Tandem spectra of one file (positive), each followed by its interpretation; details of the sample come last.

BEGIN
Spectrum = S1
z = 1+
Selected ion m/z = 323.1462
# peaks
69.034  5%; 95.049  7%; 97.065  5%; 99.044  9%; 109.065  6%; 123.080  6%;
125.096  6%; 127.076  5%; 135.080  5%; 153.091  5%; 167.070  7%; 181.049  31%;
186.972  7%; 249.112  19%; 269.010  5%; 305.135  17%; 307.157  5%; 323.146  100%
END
Tentative composition C15H24NaO6+. Retention time: 2.4 min.
Fragment ions: 323.146 C15H24NaO6+ precursor; 305.135 C15H22NaO5+; 249.112 C14H17O4+; 181.049 C9H9O4+; 167.070 C9H11O3+; 153.091 C9H13O2+; 127.076 C7H11O2+; 109.065 C7H9O+; 99.044 C5H7O2+; 97.065 C6H9O+; 95.049 C6H7O+; 69.034 C4H5O+

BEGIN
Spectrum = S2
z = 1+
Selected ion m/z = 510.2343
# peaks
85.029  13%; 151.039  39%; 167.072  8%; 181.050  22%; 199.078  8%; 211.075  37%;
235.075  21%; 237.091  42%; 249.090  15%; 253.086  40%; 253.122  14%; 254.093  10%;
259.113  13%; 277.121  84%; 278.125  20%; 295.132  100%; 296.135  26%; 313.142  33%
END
Ion C25H36NO10+, likely [M+NH4]+ of C25H32O10; structure open. Retention time: 2.3 min.
Fragment ions: 313.142 C19H21O4+; 277.121 C19H17O2+; 259.113 C19H15O+; 254.093 C16H14O3+•; 253.122 C17H17O2+; 253.086 C16H13O3+; 249.090 C17H13O2+; 237.091 C16H13O2+; 235.075 C16H11O2+; 211.075 C14H11O2+; 181.050 C9H9O4+; 151.039 C8H7O3+; 85.029 C4H5O2+

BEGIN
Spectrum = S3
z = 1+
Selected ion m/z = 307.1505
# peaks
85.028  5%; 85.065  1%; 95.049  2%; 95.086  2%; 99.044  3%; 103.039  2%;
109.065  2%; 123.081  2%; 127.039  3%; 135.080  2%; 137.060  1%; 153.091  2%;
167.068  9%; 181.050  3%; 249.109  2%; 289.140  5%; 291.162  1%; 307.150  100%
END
Ion C15H24NaO5+, likely [M+Na]+ of C15H24O5; structure open. Retention time: 2.3 min.
Fragment ions: 307.150 C15H24NaO5+ precursor; 289.140 C15H22NaO4+; 249.109 C12H18NaO4+; 181.050 C9H9O4+; 167.068 C7H12NaO3+; 153.091 C9H13O2+; 137.060 C8H9O2+; 127.039 C6H7O3+; 109.065 C7H9O+; 103.039 C4H7O3+; 99.044 C5H7O2+; 95.086 C7H11+; 95.049 C6H7O+; 85.065 C5H9O+; 85.028 C4H5O2+

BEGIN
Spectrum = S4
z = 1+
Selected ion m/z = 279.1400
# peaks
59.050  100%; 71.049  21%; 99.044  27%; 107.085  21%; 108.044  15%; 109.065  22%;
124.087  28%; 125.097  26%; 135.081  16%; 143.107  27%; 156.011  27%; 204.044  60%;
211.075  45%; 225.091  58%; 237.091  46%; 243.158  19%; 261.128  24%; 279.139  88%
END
Tentative composition C19H19O2+. Retention time: 2.4 min.
Fragment ions: 279.139 C19H19O2+ precursor; 261.128 C19H17O+; 237.091 C16H13O2+; 225.091 C15H13O2+; 211.075 C14H11O2+; 109.065 C7H9O+; 107.085 C8H11+; 99.044 C5H7O2+; 71.049 C4H7O+; 59.050 C3H7O+

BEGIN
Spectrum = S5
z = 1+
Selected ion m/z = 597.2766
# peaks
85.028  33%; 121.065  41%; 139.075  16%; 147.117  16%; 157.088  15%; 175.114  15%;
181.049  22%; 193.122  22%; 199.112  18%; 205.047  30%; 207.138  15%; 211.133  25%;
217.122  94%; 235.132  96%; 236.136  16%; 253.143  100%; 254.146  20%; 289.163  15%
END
Tentative composition C26H45O15+. Retention time: 2.3 min.
Fragment ions: 289.163 C14H25O6+; 253.143 C14H21O4+; 235.132 C14H19O3+; 217.122 C14H17O2+; 211.133 C12H19O3+; 207.138 C13H19O2+; 199.112 C14H15O+; 193.122 C12H17O2+; 181.049 C9H9O4+; 147.117 C11H15+; 139.075 C8H11O2+; 121.065 C8H9O+; 85.028 C4H5O2+

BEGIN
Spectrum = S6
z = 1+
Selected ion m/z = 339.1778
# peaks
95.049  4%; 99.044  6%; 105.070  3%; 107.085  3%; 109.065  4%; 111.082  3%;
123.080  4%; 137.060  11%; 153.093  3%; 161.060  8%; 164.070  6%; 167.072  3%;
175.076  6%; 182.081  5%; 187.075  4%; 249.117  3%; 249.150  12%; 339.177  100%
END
Small ions: 111.082 C7H11O+, 107.085 C8H11+, 105.070 C8H9+. Retention time: 2.4 min.

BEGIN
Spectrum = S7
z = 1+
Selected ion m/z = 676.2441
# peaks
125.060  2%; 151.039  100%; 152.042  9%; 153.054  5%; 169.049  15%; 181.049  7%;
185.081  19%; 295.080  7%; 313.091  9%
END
Ion C29H42NO17+, likely [M+NH4]+ of C29H38O17; structure open. Class: Tannins. Retention time: 2.3 min.
Fragment ions: 313.091 C14H17O8+; 295.080 C14H15O7+; 185.081 C9H13O4+; 181.049 C9H9O4+; 169.049 C8H9O4+; 153.054 C8H9O3+; 151.039 C8H7O3+

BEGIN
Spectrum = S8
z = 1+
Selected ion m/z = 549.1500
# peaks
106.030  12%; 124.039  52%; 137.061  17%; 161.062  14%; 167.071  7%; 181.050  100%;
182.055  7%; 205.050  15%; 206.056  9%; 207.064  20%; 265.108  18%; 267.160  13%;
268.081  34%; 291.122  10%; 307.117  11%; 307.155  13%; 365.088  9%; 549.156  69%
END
No annotation. Retention time: 2.3 min.

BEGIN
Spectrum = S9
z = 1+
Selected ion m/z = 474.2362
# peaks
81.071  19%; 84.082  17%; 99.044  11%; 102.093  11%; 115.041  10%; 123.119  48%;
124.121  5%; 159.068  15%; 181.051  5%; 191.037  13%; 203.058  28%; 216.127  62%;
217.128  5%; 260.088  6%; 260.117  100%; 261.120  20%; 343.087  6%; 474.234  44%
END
Small ions: 84.082 C5H10N+, 81.071 C6H9+. Retention time: 2.2 min.

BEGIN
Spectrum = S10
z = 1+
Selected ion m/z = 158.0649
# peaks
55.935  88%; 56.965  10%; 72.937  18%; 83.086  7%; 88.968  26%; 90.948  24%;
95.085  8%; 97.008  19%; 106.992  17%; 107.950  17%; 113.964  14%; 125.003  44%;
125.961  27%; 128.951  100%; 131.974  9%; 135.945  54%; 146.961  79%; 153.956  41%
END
Small ions: 95.085 C7H11+, 83.086 C6H11+. Retention time: 2.2 min.

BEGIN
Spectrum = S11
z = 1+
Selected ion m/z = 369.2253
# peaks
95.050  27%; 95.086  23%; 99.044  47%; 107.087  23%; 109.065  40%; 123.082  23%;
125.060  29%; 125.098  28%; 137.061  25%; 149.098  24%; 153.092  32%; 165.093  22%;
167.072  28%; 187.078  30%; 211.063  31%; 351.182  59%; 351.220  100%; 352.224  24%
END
Small ions: 107.087 C8H11+, 95.086 C7H11+, 95.050 C6H7O+. Retention time: 2.3 min.

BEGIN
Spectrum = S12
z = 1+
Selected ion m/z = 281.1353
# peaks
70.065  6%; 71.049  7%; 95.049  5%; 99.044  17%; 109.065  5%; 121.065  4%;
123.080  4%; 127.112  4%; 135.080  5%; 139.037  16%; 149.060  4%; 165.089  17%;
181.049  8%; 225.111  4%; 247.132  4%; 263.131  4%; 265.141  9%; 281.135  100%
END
Small ions: 70.065 C4H8N+. Retention time: 2.3 min.

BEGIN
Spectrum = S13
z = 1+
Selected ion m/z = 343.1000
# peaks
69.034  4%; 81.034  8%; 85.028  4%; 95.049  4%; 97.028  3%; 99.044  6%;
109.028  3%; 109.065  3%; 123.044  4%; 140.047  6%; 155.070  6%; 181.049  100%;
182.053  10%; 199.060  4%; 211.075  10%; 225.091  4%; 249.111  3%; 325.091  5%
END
Tentatively COc1cc(C(=O)OCC2OC(O)C(O)C(O)C2O)cc(OC)c1O or a related isomer (C15H20O10, [M+H-H2O]+). Retention time: 2.2 min.
Fragment ions: 325.091 C15H17O8+; 211.075 C14H11O2+; 181.049 C9H9O4+; 155.070 C8H11O3+; 99.044 C5H7O2+; 81.034 C5H5O+; 69.034 C4H5O+
Chance of each structure for C15H20O10 [M+H-H2O]+: 24% COc1cc(C(=O)OCC2OC(O)C(O)C(O)C2O)cc(OC)c1O; 6% Benzoic acid + 1O, 2MeO, O-Hex, COc1cc(C(=O)OC2OC(CO)C(O)C(O)C2O)cc(OC)c1O; 70% none of these

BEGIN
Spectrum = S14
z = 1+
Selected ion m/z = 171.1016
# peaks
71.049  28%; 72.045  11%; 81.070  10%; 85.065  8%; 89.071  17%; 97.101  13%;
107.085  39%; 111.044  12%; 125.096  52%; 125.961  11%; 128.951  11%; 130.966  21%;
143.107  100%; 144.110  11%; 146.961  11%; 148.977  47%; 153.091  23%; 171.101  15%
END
Ion C9H15O3+, likely [M+H]+ of C9H14O3; structure open. Retention time: 2.2 min.
Fragment ions: 171.101 C9H15O3+ precursor; 153.091 C9H13O2+; 143.107 C8H15O2+; 111.044 C6H7O2+; 107.085 C8H11+; 97.101 C7H13+; 85.065 C5H9O+; 81.070 C6H9+; 71.049 C4H7O+

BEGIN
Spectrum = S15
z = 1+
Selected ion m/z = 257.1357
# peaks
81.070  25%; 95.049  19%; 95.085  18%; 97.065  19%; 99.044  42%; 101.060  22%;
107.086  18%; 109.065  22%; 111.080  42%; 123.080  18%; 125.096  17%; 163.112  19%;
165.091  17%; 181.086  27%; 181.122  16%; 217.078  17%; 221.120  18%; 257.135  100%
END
Ion C11H22NaO5+, likely [M+Na]+ of C11H22O5; structure open. Another ion of the same compound would help confirm this. Retention time: 2.2 min.
Fragment ions: 257.135 C11H22NaO5+ precursor; 181.122 C11H17O2+; 165.091 C10H13O2+; 163.112 C11H15O+; 111.080 C7H11O+; 109.065 C7H9O+; 107.086 C8H11+; 101.060 C5H9O2+; 99.044 C5H7O2+; 97.065 C6H9O+; 95.085 C7H11+; 95.049 C6H7O+; 81.070 C6H9+

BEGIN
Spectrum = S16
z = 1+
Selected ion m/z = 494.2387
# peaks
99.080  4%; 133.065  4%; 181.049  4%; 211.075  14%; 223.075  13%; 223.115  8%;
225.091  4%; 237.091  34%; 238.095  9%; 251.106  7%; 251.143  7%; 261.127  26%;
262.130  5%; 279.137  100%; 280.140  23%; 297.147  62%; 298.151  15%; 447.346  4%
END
The ion is C25H36NO9+. Retention time: 2.4 min.
Fragment ions: 297.147 C19H21O3+; 261.127 C19H17O+; 251.143 C18H19O+; 251.106 C17H15O2+; 237.091 C16H13O2+; 225.091 C15H13O2+; 223.075 C15H11O2+; 211.075 C14H11O2+; 99.080 C6H11O+

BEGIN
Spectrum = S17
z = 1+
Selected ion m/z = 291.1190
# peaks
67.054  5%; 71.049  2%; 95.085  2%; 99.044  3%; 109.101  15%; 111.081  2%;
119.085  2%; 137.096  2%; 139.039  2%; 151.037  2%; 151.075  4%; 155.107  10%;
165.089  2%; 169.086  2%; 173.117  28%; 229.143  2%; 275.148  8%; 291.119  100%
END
Tentative composition C11H19N2O7+. This spectrum alone may not be enough to confirm it. Retention time: 2.3 min.
Fragment ions: 291.119 C11H19N2O7+ precursor; 173.117 C9H17O3+; 169.086 C9H13O3+; 155.107 C9H15O2+; 151.075 C9H11O2+; 139.039 C7H7O3+; 137.096 C9H13O+; 119.085 C9H11+; 111.081 C7H11O+; 109.101 C8H13+; 99.044 C5H7O2+; 95.085 C7H11+; 71.049 C4H7O+; 67.054 C5H7+
Chance of each structure: 11% Chrysopine, NC(=O)CCC1NCC2(OCC(O)C(O)C2O)OC1=O as [M+H]+; 10% NC(=O)CCC(NCC(=O)C(O)C(O)C(O)CO)C(=O)O as [M+H-H2O]+; 79% none of these

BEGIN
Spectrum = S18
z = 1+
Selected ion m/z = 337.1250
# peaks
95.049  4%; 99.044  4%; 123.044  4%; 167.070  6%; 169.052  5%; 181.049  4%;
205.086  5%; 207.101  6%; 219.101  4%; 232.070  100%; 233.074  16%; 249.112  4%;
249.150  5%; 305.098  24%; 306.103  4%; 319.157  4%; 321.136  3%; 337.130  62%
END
Losses from the precursor: CH4O to 305.098. Retention time: 2.2 min.

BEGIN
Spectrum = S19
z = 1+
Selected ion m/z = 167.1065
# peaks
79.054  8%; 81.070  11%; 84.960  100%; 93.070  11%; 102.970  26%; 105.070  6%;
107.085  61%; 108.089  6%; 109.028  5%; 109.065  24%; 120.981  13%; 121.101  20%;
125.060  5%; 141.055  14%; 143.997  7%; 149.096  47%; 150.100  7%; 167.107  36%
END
The ion is C10H15O2+. Retention time: 2.2 min.
Fragment ions: 167.107 C10H15O2+ precursor; 149.096 C10H13O+; 125.060 C7H9O2+; 121.101 C9H13+; 109.065 C7H9O+; 109.028 C6H5O2+; 107.085 C8H11+; 105.070 C8H9+; 93.070 C7H9+; 81.070 C6H9+; 79.054 C6H7+

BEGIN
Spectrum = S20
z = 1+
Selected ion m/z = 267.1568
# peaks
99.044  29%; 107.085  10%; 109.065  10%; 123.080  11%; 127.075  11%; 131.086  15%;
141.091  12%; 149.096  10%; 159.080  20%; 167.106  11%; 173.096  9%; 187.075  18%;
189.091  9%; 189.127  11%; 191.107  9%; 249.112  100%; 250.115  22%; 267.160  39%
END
Unknown. Retention time: 2.3 min.

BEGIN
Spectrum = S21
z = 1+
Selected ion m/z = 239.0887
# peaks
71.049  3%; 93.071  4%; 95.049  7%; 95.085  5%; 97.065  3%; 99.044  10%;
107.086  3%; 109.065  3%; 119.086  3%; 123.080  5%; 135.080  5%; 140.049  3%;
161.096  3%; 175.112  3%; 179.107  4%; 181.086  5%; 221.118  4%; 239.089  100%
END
Ion C10H16NaO5+, likely [M+Na]+ of C10H16O5; structure open. Retention time: 2.2 min.
Fragment ions: 239.089 C10H16NaO5+ precursor; 181.086 C10H13O3+; 119.086 C9H11+; 109.065 C7H9O+; 107.086 C8H11+; 99.044 C5H7O2+; 97.065 C6H9O+; 95.085 C7H11+; 95.049 C6H7O+; 93.071 C7H9+; 71.049 C4H7O+

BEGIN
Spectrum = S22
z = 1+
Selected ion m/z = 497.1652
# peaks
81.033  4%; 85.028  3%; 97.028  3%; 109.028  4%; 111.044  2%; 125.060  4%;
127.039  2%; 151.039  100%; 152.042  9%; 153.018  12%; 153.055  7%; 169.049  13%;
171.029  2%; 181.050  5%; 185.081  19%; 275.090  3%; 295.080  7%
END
Tentatively COc1cc(C(=O)OCC2OC(Oc3cc(OC)c(OC)c(OC)c3)C(O)C(O)C2O)ccc1O or a related isomer (C23H28O12, [M+H]+). Class: Tannins. Retention time: 2.3 min.
Fragment ions: 295.080 C14H15O7+; 185.081 C9H13O4+; 181.050 C9H9O4+; 169.049 C8H9O4+; 153.055 C8H9O3+; 153.018 C7H5O4+; 151.039 C8H7O3+; 125.060 C7H9O2+
Chance of each structure for C23H28O12 [M+H]+: 33% COc1cc(C(=O)OCC2OC(Oc3cc(OC)c(OC)c(OC)c3)C(O)C(O)C2O)ccc1O; 67% none of these

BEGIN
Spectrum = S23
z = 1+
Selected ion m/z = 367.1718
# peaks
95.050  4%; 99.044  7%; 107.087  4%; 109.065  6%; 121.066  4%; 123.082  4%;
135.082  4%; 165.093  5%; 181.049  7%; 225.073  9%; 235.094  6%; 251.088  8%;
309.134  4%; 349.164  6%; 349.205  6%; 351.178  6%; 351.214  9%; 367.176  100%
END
Small ions: 107.087 C8H11+, 95.050 C6H7O+. Retention time: 2.4 min.

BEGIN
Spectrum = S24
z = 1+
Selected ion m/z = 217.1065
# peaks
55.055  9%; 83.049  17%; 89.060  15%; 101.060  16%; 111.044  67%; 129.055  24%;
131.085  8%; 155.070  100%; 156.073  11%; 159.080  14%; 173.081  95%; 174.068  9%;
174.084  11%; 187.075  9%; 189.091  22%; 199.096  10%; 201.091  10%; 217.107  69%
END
[M+H]+ of C10H16O5; best candidate, uncertain: Lactone G (AA-DEG), O=C1CCCCC(=O)OCCOCCO1. Retention time: 2.2 min.
Fragment ions: 217.107 C10H17O5+ precursor; 199.096 C10H15O4+; 173.081 C8H13O4+; 155.070 C8H11O3+; 129.055 C6H9O3+; 111.044 C6H7O2+; 101.060 C5H9O2+; 89.060 C4H9O2+; 83.049 C5H7O+; 55.055 C4H7+
Chance of each structure for C10H16O5 [M+H]+: 61% Lactone G (AA-DEG), O=C1CCCCC(=O)OCCOCCO1; 39% none of these

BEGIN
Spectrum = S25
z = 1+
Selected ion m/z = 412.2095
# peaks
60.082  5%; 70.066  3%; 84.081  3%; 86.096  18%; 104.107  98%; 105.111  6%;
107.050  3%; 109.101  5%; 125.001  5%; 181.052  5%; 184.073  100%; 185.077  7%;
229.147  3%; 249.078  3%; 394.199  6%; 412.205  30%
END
Tentatively the lipid LPC 9:1;O (C17H34NO8P, [M+H]+). Retention time: 2.2 min.
Fragment ions: 412.205 C17H35NO8P+ precursor; 394.199 C17H33NO7P+; 184.073 C5H15NO4P+; 109.101 C8H13+; 104.107 C5H14NO+; 86.096 C5H12N+; 60.082 C3H10N+

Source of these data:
Species: Homo sapiens
Instrument: Q Exactive
Preparation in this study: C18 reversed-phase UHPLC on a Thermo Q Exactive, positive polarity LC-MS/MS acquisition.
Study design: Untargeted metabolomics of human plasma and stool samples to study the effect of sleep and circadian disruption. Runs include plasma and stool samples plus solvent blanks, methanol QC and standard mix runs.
Material: feces
Method: C18 RP-UHPLC, positive mode, Q Exactive
Project: ONR HumanStudy
Tags: Sleep
Repository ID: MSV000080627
